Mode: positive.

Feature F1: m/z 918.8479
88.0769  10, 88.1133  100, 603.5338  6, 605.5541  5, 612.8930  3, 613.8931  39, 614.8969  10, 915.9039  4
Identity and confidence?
Ion formula probably C58H112NO6+. Retention 10.3 min.

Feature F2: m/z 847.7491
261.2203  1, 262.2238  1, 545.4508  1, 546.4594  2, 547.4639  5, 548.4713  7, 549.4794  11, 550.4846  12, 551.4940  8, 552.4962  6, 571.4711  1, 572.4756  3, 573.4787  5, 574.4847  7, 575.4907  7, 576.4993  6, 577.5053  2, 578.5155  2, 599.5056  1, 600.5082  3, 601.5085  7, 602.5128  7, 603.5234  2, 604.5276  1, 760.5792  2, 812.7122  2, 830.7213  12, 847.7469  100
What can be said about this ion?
Ion formula probably C52H99N2O6+. Another ion of the same compound would help confirm this. Retention 9.9 min.
Assigned peaks: m/z 847.7469 precursor; m/z 830.7213 C52H96NO6+ loss of NH3; m/z 812.7122 C52H94NO5+ loss of H2O + NH3; m/z 604.5276 C38H70NO4+; m/z 603.5234 C38H69NO4+•; m/z 602.5128 C38H68NO4+; m/z 601.5085 C38H67NO4+•; m/z 578.5155 C36H68NO4+; m/z 576.4993 C36H66NO4+; m/z 575.4907 C36H65NO4+•; m/z 574.4847 C36H64NO4+; m/z 573.4787 C36H63NO4+•; m/z 571.4711 C32H63N2O6+; m/z 552.4962 C34H66NO4+; m/z 550.4846 C34H64NO4+; m/z 549.4794 C34H63NO4+•; m/z 548.4713 C34H62NO4+; m/z 547.4639 C34H61NO4+•; m/z 545.4508 C30H61N2O6+; m/z 261.2203 C18H29O+

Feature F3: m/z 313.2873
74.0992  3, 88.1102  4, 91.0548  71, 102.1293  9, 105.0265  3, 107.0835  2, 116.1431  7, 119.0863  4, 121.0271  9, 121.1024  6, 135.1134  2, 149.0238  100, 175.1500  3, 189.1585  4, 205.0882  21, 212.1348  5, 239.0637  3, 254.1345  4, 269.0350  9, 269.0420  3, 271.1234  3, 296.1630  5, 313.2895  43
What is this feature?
Small ions: 121.1024 C9H13+, 91.0548 C7H7+. Possible markers: 91.0548 (benzyl or tropylium). Retention 10.9 min.

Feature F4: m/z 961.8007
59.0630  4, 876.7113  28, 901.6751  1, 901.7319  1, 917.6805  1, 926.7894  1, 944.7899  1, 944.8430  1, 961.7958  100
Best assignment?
Ion formula probably C61H105N2O6+. Another ion of the same compound would help confirm this. Retention 9.9 min.
Assigned peaks: m/z 961.7958 precursor; m/z 901.7319 C59H97O6+ loss of C2H8N2; m/z 876.7113 C56H94NO6+ loss of C5H11N

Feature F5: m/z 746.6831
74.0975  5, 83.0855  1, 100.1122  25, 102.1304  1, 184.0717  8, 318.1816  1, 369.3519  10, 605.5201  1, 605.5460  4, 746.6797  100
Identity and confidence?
Small ions: 100.1122 C6H14N+, 83.0855 C6H11+, 74.0975 C4H12N+. Retention 10.5 min.

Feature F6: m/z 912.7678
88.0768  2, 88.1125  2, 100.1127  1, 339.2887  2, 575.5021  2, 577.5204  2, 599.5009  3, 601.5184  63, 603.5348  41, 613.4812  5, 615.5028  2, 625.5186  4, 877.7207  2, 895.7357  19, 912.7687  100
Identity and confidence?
Ion formula probably C57H102NO7+. Retention 9.8 min.
Assigned peaks: m/z 912.7687 precursor; m/z 895.7357 C57H99O7+ loss of NH3; m/z 625.5186 C41H69O4+; m/z 613.4812 C39H65O5+; m/z 603.5348 C39H71O4+; m/z 601.5184 C39H69O4+; m/z 599.5009 C39H67O4+

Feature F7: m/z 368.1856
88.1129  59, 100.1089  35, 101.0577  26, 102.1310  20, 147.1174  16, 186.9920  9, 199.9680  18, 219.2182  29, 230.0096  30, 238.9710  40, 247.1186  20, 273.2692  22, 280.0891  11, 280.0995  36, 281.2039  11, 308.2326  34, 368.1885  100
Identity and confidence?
Small ions: 147.1174 C11H15+, 88.1129 C5H14N+. Retention 10.9 min.

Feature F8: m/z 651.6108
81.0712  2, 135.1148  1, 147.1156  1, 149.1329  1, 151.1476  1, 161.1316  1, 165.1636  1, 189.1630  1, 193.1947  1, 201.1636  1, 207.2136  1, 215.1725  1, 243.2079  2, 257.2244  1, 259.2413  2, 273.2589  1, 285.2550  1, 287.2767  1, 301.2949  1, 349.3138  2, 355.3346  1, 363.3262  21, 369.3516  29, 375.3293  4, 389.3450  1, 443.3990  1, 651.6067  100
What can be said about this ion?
A weak lead: CE 18:1, C45H78O2, [M+H]+. Retention 10.9 min.
Assigned peaks: m/z 651.6067 precursor; m/z 369.3516 C27H45+; m/z 363.3262 C24H43O2+; m/z 273.2589 C20H33+; m/z 259.2413 C19H31+; m/z 189.1630 C14H21+

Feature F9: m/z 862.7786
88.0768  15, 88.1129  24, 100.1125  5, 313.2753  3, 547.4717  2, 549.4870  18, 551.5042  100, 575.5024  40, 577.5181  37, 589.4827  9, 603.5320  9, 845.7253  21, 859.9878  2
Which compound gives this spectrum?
Small ions: 88.1129 C5H14N+, 88.0768 C4H10NO+. Retention 9.8 min.

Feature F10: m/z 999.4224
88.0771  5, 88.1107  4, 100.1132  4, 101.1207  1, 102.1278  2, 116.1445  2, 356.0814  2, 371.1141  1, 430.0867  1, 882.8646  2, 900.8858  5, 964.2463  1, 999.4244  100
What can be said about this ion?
Small ions: 116.1445 C7H18N+, 102.1278 C6H16N+, 100.1132 C6H14N+. Retention 10.5 min.

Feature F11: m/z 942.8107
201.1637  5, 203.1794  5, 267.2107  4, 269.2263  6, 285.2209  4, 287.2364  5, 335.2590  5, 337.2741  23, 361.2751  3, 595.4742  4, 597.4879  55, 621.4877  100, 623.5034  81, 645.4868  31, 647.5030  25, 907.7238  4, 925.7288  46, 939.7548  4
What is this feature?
Ion formula C57H109NNaO7+; adduct and structure open. Another ion of the same compound would help confirm this. Retention 9.7 min.

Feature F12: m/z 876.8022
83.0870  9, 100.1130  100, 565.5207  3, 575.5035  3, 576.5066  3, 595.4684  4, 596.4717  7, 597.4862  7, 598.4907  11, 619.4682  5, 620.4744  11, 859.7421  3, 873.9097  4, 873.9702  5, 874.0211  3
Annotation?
Ion formula probably C55H106NO6+. Class: Glycerolipids. A better scan would help confirm this. Retention 10.0 min.

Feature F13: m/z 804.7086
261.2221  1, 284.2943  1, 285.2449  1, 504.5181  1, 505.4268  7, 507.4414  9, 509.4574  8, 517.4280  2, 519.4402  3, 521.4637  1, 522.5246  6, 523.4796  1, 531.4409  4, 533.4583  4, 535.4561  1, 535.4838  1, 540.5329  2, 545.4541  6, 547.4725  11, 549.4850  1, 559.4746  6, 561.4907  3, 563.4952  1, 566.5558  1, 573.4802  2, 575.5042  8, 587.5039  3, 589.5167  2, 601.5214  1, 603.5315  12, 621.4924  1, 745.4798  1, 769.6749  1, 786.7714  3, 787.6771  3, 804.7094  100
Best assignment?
Ion formula C50H94NO6+; adduct and structure open. Class: Glycerolipids. Retention 9.8 min.
Assigned peaks: m/z 804.7094 precursor; m/z 787.6771 C50H91O6+ loss of NH3; m/z 769.6749 C50H89O5+ loss of H2O + NH3; m/z 601.5214 C39H69O4+; m/z 589.5167 C38H69O4+; m/z 587.5039 C38H67O4+; m/z 575.5042 C37H67O4+; m/z 561.4907 C36H65O4+; m/z 559.4746 C36H63O4+; m/z 549.4850 C35H65O4+; m/z 547.4725 C35H63O4+; m/z 545.4541 C35H61O4+; m/z 540.5329 C34H70NO3+; m/z 533.4583 C34H61O4+; m/z 531.4409 C34H59O4+; m/z 522.5246 C34H68NO2+; m/z 519.4402 C33H59O4+; m/z 517.4280 C33H57O4+; m/z 509.4574 C32H61O4+; m/z 507.4414 C32H59O4+; m/z 505.4268 C32H57O4+; m/z 284.2943 C18H38NO+; m/z 261.2221 C18H29O+

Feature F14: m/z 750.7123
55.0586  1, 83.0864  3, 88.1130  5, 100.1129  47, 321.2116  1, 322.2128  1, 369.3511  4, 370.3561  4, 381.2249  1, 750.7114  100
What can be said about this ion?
Small ions: 100.1129 C6H14N+, 88.1130 C5H14N+, 83.0864 C6H11+. Retention 10.9 min.

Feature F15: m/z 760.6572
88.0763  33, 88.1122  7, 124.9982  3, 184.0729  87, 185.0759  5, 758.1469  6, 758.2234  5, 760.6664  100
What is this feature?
Small ions: 88.1122 C5H14N+, 88.0763 C4H10NO+. Retention 10.5 min.

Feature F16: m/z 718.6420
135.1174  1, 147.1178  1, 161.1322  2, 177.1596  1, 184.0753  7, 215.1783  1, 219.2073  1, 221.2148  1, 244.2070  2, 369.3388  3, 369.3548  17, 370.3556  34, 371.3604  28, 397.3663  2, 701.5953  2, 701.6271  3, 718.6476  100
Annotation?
Ion formula probably C49H82NO2+. What was isolated is the M+2 isotope of that ion. Retention 10.5 min.

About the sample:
Study design: Plasma untargeted metabolomics and lipidomics of scleroderma patients at low or high risk of pulmonary arterial hypertension (PAH) compared with healthy controls. High-risk patients underwent catheterization and were classed as normal, borderline or PAH. Blood was drawn at rest and at peak exercise.
This injection: method: reversed-phase LC-MS, positive mode, QTOF; run type: pooled QC
Title: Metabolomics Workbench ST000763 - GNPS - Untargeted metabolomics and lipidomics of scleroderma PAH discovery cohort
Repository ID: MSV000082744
